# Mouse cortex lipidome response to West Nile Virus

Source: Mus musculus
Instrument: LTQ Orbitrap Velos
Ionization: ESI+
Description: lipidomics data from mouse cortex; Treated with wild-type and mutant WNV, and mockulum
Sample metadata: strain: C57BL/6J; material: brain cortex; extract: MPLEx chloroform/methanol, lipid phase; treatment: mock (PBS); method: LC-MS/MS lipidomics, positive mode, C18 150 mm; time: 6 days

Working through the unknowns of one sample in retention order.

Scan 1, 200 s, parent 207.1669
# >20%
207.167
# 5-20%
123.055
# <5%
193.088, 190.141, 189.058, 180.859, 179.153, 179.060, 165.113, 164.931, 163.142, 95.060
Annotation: Losses from the precursor: NH3 to 190.141.

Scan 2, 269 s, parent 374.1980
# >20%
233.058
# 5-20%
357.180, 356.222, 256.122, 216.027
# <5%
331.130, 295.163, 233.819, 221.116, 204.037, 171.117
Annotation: Best ion formula, uncertain: C21H29ClN3O+. This scan alone may not settle the call.

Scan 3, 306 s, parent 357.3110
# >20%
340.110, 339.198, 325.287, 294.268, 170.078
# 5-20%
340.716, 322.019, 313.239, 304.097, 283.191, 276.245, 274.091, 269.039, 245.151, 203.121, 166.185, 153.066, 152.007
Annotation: Losses from the precursor: CH4O to 325.287. Fragments with one fitting formula: 153.066 C7H9N2O2+.

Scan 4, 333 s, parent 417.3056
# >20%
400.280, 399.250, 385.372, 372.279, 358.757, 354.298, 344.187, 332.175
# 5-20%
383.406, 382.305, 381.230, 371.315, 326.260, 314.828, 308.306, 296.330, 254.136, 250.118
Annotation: Losses from the precursor: NH3 to 400.280.

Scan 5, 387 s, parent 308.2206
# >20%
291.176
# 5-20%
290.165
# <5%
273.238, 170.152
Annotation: Best ion formula, uncertain: C18H30NO3+. Some main peaks are unassigned, so the spectrum may be mixed.

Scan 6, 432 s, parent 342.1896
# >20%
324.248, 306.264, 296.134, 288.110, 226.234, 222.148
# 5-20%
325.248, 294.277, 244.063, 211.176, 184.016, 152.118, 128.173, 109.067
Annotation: Best ion formula, uncertain: C17H28NO6+. This scan alone may not settle the call.

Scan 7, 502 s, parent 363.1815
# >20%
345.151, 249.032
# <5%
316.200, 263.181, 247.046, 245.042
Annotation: The ion is C20H28ClN2O2+. This scan alone may not settle the call.

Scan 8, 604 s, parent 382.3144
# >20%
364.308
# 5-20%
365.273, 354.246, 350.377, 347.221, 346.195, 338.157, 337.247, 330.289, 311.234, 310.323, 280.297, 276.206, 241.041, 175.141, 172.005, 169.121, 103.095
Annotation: Unknown.

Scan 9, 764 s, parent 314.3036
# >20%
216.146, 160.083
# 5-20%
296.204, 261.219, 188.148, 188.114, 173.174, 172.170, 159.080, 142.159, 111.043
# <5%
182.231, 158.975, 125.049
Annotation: Best ion formula, uncertain: C19H40NO2+. This scan alone may not settle the call.

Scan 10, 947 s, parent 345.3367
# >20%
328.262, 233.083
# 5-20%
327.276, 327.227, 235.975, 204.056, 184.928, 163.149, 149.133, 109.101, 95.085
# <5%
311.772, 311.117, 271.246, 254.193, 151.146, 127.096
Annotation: Fragments with one fitting formula: 109.101 C8H13+, 95.085 C7H11+.

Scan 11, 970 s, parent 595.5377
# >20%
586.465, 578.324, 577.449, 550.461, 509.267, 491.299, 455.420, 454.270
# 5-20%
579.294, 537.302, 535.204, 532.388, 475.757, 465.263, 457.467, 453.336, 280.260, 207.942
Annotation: Best ion formula, uncertain: C36H71N2O4+. This scan alone may not settle the call. Some main peaks are unassigned, so the spectrum may be mixed.

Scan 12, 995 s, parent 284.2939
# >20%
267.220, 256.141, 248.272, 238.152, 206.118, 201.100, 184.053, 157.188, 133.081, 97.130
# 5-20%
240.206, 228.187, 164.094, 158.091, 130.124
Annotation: Best ion formula, uncertain: C18H38NO+.

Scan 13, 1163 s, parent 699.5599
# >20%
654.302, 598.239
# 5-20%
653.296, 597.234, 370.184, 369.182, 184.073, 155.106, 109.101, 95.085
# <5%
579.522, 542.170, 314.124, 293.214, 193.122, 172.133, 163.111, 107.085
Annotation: Fragments with one fitting formula: 155.106 C9H15O2+, 109.101 C8H13+, 95.085 C7H11+.

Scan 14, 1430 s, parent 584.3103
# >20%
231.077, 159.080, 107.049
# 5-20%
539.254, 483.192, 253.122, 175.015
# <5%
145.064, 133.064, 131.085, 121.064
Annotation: Candidate ion formulas, none certain: C33H47NO6P+ 0.48. Losses from the precursor: C2H7N to 539.254. Fragments with one fitting formula: 107.049 C7H7O+.

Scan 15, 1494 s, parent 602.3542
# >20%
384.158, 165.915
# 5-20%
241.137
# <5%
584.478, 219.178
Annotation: The ion is C34H49N3NaO5+. This scan alone may not settle the call.

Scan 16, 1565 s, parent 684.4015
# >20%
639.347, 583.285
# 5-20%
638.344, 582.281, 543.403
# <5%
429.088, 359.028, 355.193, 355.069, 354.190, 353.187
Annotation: Candidate ion formulas, none certain: C37H59NNaO9+ 0.12. Losses from the precursor: C2H7N to 639.347.

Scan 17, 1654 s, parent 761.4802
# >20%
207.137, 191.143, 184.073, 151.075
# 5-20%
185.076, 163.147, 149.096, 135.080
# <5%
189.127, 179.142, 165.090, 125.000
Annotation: Fragments with one fitting formula: 163.147 C12H19+, 149.096 C10H13O+, 135.080 C9H11O+.

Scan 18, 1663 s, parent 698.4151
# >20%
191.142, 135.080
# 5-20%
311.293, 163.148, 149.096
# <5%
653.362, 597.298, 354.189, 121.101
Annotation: Fragments with one fitting formula: 163.148 C12H19+, 149.096 C10H13O+, 135.080 C9H11O+.

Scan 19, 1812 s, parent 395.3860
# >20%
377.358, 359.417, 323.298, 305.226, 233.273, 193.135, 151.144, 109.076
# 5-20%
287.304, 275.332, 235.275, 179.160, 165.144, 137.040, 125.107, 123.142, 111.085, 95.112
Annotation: The ion is C26H51O2+. This scan alone may not settle the call. Some main peaks are unassigned, so the spectrum may be mixed.

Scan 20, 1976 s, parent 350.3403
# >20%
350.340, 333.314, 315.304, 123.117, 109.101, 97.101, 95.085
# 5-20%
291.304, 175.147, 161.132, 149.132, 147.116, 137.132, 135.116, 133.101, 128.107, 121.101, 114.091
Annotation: Tentatively the lipid FA 23:2 amide (C23H43NO, [M+H]+).
Peak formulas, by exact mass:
m/z 350.340 precursor
m/z 333.314 C23H41O+
m/z 315.304 C23H39+
m/z 291.304 C21H39+
m/z 175.147 C13H19+
m/z 161.132 C12H17+
m/z 149.132 C11H17+
m/z 147.116 C11H15+
m/z 137.132 C10H17+
m/z 135.116 C10H15+
m/z 133.101 C10H13+
m/z 128.107 C7H14NO+
m/z 123.117 C9H15+
m/z 121.101 C9H13+
m/z 114.091 C6H12NO+
m/z 109.101 C8H13+
m/z 97.101 C7H13+
m/z 95.085 C7H11+

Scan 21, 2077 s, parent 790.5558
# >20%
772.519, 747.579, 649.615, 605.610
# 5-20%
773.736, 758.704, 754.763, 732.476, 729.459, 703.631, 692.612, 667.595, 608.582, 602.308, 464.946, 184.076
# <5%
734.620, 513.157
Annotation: Best ion formula, uncertain: C42H81NO10P+.

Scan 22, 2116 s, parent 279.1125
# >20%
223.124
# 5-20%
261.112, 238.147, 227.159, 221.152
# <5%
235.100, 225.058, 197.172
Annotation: Candidate ion formulas, none certain: C14H16FN2O3+ 0.18.

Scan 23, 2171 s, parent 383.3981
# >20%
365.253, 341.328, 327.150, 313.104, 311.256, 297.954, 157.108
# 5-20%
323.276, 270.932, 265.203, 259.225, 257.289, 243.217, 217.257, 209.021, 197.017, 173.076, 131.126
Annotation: Fragments with one fitting formula: 157.108 C6H13N4O+.

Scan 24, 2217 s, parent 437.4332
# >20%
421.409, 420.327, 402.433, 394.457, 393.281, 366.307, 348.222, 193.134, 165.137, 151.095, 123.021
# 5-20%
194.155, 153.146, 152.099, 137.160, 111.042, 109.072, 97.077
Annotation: Best ion formula, uncertain: C29H57O2+. This scan alone may not settle the call. Some main peaks are unassigned, so the spectrum may be mixed.

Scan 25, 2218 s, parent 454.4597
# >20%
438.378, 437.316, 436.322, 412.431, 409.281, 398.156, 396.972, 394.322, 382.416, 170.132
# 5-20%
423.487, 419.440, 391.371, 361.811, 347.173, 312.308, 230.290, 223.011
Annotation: Best ion formula, uncertain: C29H60NO2+. Some main peaks are unassigned, so the spectrum may be mixed.
